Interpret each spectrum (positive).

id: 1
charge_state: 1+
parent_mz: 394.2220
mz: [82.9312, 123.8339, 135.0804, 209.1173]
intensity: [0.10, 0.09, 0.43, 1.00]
assignment: [null, null, "C9H11O+", "C12H17O3+ (C9H15NO3 lost)"]
Assignment: [M+NH4]+ of C21H28O6, probably Bisphenol A bis(2,3-dihydroxypropyl) ether, CC(C)(c1ccc(OCC(O)CO)cc1)c1ccc(OCC(O)CO)cc1. Class: Benzene and substituted derivatives. Elutes at 2.1 min.
Chance of each structure for C21H28O6 [M+NH4]+: 89% Bisphenol A bis(2,3-dihydroxypropyl) ether, CC(C)(c1ccc(OCC(O)CO)cc1)c1ccc(OCC(O)CO)cc1; 11% other

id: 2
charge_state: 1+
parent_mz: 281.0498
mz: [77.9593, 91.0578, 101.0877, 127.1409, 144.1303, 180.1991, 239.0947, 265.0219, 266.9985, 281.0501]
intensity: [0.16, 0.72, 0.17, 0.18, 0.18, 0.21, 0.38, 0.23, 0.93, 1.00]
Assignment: Likely siloxane background ion. Elutes at 2.1 min.

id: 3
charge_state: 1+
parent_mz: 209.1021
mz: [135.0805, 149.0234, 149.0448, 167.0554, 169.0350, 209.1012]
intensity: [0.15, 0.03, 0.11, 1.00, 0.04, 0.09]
assignment: [null, null, "C5H9O5+ (C3H8O lost)", "C5H11O6+ (C3H6 lost)", null, "precursor"]
Assignment: Tentative composition C8H17O6+. Elutes at 2.1 min.
Chance of each structure for C8H16O6 [M+H]+: 19% propan-2-yl (2S,3R,4R)-2,3,4,5-tetrahydroxypentanoate, CC(C)OC(=O)C(O)C(O)C(O)CO; 81% other

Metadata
Species: Homo sapiens
MS platform: Thermo Scientific Q Exactive Orbitrap
Study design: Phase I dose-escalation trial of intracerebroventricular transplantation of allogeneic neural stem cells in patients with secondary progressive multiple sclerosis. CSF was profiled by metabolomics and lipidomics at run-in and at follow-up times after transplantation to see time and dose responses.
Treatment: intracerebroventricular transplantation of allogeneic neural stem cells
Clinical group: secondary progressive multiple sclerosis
Material: cerebrospinal fluid
Time: 12 months after transplantation
Method: lipidomics positive mode
Project: Intracerebroventricular Transplantation of Foetal Allogeneic Neural Stem Cells in Patients with Secondary Progressive Multiple Sclerosis (hNSC-SPMS): a phase I dose-escalation clinical trial - Metabolomics Analysis of Human CSF
